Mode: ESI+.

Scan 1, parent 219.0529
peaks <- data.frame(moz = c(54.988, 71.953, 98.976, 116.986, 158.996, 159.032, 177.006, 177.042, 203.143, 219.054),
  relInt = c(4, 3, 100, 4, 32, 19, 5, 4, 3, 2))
Reads as metal adduct ion. Confidence 0.60. Elutes at 215 s.

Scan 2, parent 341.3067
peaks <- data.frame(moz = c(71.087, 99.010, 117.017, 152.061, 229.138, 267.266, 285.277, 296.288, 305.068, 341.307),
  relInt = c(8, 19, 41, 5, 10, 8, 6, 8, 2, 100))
Ion formula probably C21H41O3+. This spectrum alone may not be enough to confirm it. Elutes at 218 s.

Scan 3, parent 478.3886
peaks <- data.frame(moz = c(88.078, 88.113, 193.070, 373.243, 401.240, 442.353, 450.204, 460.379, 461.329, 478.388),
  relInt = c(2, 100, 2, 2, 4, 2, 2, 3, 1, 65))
By mass alone: 88.113 C5H14N+. Ranked ion formulas (unconfirmed): C29H52NO4+ 0.95. Top candidate: [M+H]+ of C29H51NO4. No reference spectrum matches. Elutes at 199 s.

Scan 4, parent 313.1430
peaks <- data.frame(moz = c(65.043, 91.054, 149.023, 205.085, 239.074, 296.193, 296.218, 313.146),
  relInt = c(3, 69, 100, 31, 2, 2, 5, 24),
  assignment = c(NA, "C7H7+", "C8H5O3+", "C12H13O3+", NA, NA, NA, "precursor"))
[M+H]+ of C19H20O4; probably Benzyl butyl phthalate, CCCCOC(=O)c1ccccc1C(=O)OCc1ccccc1 or a near isomer. Confidence 0.81. Elutes at 203 s.
Chance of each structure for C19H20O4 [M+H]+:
Benzyl butyl phthalate, CCCCOC(=O)c1ccccc1C(=O)OCc1ccccc1 0.45
not listed 0.55

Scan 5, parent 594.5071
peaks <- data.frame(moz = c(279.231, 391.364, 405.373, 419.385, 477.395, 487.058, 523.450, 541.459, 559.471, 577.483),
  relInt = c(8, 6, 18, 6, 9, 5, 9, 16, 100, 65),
  assignment = c("C18H31O2+", NA, "C27H49O2+", NA, "C30H53O4+", NA, "C36H59O2+", "C36H61O3+", "C36H63O4+", "C36H65O5+"))
Likely formula C36H64O5 ([M+NH4]+, ion C36H68NO5+). Confidence 0.86. Elutes at 191 s.

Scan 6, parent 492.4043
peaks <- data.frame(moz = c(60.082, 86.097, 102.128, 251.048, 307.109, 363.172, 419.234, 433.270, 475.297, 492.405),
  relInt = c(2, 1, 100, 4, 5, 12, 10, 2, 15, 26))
By mass alone: 102.128 C6H16N+. Ranked ion formulas (unconfirmed): C30H54NO4+ 0.45. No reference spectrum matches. Elutes at 230 s.

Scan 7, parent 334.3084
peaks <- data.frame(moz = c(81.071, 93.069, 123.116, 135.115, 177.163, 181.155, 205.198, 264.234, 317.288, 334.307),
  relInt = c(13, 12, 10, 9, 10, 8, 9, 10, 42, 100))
By mass alone: 93.069 C7H9+, 81.071 C6H9+. No confident formula. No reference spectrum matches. Elutes at 195 s.

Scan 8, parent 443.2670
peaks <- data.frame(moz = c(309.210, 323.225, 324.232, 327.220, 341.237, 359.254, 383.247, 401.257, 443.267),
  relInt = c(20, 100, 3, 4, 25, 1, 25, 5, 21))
Mass differences fit C2H4O2 to 383.247. Ranked ion formulas (unconfirmed): C29H35N2O2+ 0.16. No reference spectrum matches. Elutes at 189 s.

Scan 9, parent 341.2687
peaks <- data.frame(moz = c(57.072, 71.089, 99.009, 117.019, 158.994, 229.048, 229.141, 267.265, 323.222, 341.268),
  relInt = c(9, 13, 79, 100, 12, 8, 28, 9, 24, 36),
  assignment = c(NA, NA, "C4H3O3+", "C4H5O4+", NA, NA, NA, NA, NA, "precursor"))
Tentatively Bis(2-ethylhexyl), CCCCC(CC)COC(=O)C=CC(=O)OCC(CC)CCCC or a related isomer (C20H36O4, [M+H]+). Class: Fatty Acyls. Another ion of the same compound would help confirm this. Confidence 0.50. Elutes at 208 s.

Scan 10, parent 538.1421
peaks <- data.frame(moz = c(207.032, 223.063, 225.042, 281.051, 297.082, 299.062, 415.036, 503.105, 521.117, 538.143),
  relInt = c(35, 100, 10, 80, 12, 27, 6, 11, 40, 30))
Mass differences fit NH3 to 521.117, H2O + NH3 to 503.105. No confident formula. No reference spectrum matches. Elutes at 264 s.

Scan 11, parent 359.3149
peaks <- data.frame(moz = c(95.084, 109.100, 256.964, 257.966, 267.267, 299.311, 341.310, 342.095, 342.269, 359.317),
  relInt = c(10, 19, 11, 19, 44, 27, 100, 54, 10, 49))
Ion formula probably C21H43O4+. This scan alone may not settle the call. Much of the strong signal is not assigned to this ion. Elutes at 218 s.

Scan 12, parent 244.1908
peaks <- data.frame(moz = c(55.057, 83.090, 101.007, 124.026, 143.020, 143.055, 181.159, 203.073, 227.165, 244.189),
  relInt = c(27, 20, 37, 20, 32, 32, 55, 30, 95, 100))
Ion formula C13H26NO3+; adduct and structure open. Much of the strong signal is not assigned to this ion. Elutes at 198 s.

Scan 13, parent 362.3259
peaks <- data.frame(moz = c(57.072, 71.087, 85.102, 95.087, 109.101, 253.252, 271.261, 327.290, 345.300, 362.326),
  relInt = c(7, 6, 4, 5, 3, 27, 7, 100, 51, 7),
  assignment = c(NA, "C5H11+", NA, "C7H11+", NA, "C17H33O+", NA, "C20H39O3+", "C20H41O4+", "precursor"))
Likely the lipid MG 17:0 (C20H40O4, [M+NH4]+). Confidence 0.83. Elutes at 188 s.

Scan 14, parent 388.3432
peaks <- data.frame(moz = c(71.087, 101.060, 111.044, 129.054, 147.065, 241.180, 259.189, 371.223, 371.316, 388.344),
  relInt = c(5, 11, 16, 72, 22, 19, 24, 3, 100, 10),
  assignment = c("C5H11+", "C5H9O2+", "C6H7O2+", "C6H9O3+", "C6H11O4+", NA, "C14H27O4+ from *OC(=O)CCCCC(=O)OCC(CC)CCCC", NA, "C22H43O4+", "precursor"))
Likely Di(2-ethylhexyl) adipate, CCCCC(CC)COC(=O)CCCCC(=O)OCC(CC)CCCC (C22H42O4, [M+NH4]+). Class: Fatty Acyls. Confidence 0.85. Elutes at 253 s.
Chance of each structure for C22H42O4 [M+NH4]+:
Di(2-ethylhexyl) adipate, CCCCC(CC)COC(=O)CCCCC(=O)OCC(CC)CCCC 0.85
Dioctyl adipate, CCCCCCCCOC(=O)CCCCC(=O)OCCCCCCCC 0.07
not listed 0.08

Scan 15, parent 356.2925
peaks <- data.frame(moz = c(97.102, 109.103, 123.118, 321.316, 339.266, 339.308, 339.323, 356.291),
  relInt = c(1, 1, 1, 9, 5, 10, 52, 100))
Ion formula probably C22H39NNaO+. Another ion of the same compound would help confirm this. Elutes at 195 s.

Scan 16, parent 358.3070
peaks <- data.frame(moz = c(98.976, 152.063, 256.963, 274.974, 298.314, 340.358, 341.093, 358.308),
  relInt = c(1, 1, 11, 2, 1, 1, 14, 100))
Ion formula C22H41NNaO+; adduct and structure open. Another ion of the same compound would help confirm this. Elutes at 232 s.

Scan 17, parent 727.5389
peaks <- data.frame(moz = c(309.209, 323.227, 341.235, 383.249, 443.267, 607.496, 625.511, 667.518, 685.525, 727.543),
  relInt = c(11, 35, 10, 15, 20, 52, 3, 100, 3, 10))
Mass differences fit C2H4O2 to 667.518. Ranked ion formulas (unconfirmed): C40H76N2O7P+ 0.13. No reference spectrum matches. Elutes at 192 s.

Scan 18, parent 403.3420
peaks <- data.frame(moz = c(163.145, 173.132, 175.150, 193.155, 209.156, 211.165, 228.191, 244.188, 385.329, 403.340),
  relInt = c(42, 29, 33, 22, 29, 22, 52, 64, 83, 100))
By mass alone: 173.132 C13H17+. No confident formula. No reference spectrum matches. Elutes at 206 s.

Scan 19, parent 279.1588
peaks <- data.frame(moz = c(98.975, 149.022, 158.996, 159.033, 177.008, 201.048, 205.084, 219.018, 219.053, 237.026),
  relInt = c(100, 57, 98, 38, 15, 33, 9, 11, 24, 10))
Reads as calcium adduct ion (CaC10H27N2O4+). Confidence 0.73. Elutes at 205 s.

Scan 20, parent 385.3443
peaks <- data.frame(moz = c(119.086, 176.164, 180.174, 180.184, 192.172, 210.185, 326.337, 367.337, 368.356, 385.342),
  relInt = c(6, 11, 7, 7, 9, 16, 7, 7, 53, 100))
Mass differences fit H2O to 367.337. By mass alone: 119.086 C9H11+. No confident formula. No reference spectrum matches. Elutes at 257 s.

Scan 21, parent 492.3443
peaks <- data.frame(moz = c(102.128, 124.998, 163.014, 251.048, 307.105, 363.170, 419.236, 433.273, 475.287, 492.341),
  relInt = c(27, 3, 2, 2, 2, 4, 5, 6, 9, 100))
Mass differences fit C3H9N to 433.273. By mass alone: 102.128 C6H16N+. No confident formula. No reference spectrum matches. Elutes at 206 s.

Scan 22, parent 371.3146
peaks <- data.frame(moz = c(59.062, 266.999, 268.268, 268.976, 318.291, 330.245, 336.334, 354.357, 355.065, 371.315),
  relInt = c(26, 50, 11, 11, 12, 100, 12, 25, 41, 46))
Ion formula probably C22H43O4+. This spectrum alone may not be enough to confirm it. Much of the strong signal is not assigned to this ion. Elutes at 188 s.

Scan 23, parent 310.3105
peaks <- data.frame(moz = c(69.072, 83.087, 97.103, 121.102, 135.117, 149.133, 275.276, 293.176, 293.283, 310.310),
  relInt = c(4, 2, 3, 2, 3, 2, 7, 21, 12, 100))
Ion formula C20H40NO+; adduct and structure open. Elutes at 217 s.

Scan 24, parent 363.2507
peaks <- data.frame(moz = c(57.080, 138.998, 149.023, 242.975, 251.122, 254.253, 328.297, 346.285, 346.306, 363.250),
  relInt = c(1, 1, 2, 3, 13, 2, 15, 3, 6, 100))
Likely formula C20H36O4 ([M+Na]+, ion C20H36NaO4+). Elutes at 206 s.

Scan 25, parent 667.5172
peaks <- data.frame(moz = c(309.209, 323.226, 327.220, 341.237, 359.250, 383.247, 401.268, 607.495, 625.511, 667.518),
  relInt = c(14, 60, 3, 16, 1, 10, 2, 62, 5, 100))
Mass differences fit C2H4O2 to 607.495. Ranked ion formulas (unconfirmed): C45H67N2O2+ 0.10. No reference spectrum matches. Elutes at 189 s.

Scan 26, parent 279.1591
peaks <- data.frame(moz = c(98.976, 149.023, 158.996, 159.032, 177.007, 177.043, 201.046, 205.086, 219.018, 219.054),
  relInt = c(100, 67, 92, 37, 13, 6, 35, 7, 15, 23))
Reads as calcium adduct ion (CaC10H27N2O4+). Confidence 0.73. Elutes at 227 s.

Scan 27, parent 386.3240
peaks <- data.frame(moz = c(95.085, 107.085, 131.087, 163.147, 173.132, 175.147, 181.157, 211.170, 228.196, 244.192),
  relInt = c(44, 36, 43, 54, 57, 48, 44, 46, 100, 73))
By mass alone: 107.085 C8H11+. Ranked ion formulas (unconfirmed): C22H44NO4+ 0.41. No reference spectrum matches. Elutes at 199 s.

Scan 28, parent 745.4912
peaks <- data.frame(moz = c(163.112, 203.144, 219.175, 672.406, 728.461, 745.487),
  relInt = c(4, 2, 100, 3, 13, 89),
  assignment = c("C11H15O+", NA, "C15H23O+", NA, "C44H62N3O6+", "precursor"))
[M+NH4]+ of C44H61N3O6; best candidate, uncertain: CC(C)(C)c1cc(Cn2c(=O)n(Cc3cc(C(C)(C)C)c(O)c(C(C)(C)C)c3)c(=O)n(Cc3cc(C(C)(C)C)c(O)c(C(C)(C)C)c3)c2=O)ccc1O. Confidence 0.67. Elutes at 254 s.
Chance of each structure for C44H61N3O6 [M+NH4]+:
CC(C)(C)c1cc(Cn2c(=O)n(Cc3cc(C(C)(C)C)c(O)c(C(C)(C)C)c3)c(=O)n(Cc3cc(C(C)(C)C)c(O)c(C(C)(C)C)c3)c2=O)ccc1O 0.67
not listed 0.33

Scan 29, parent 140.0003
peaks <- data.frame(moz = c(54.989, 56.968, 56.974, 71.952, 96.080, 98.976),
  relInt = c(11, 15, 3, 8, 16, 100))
Reads as inorganic or metal-containing ion. Confidence 0.80. Elutes at 190 s.

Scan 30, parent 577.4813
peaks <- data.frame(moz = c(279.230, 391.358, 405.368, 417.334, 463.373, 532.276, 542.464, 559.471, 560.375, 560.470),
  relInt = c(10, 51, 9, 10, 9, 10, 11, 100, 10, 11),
  assignment = c("C18H31O2+", "C26H47O2+", NA, "C27H45O3+", NA, NA, NA, "C36H63O4+", NA, NA))
Ion formula probably C36H65O5+. Confidence 0.80. Elutes at 212 s.

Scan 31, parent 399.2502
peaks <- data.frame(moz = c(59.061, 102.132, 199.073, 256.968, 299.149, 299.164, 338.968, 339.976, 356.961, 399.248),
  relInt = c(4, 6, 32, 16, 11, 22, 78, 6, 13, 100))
Ion formula probably C18H40O7P+. Elutes at 199 s.

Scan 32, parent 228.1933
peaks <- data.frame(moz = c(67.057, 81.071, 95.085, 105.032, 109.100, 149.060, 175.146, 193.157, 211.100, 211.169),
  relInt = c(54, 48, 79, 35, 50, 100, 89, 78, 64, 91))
Mass differences fit H2O + NH3 to 193.157. No confident formula. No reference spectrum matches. Elutes at 200 s.

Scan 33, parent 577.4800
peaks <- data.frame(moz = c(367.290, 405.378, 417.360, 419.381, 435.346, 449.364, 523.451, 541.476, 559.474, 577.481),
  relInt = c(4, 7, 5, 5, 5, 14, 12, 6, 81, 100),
  assignment = c(NA, NA, "C24H49O5+", NA, "C27H47O4+", "C28H49O4+", "C36H59O2+", NA, "C36H63O4+", "precursor"))
Ion formula probably C36H65O5+. Confidence 0.56. Elutes at 191 s.

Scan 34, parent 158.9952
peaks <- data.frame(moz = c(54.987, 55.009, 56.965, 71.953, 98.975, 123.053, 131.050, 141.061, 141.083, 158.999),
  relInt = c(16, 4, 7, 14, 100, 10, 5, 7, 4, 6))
Reads as inorganic or metal-containing ion. Confidence 0.80. Elutes at 208 s.

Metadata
Sample metadata: run type: pooled QC; method: positive mode
Project: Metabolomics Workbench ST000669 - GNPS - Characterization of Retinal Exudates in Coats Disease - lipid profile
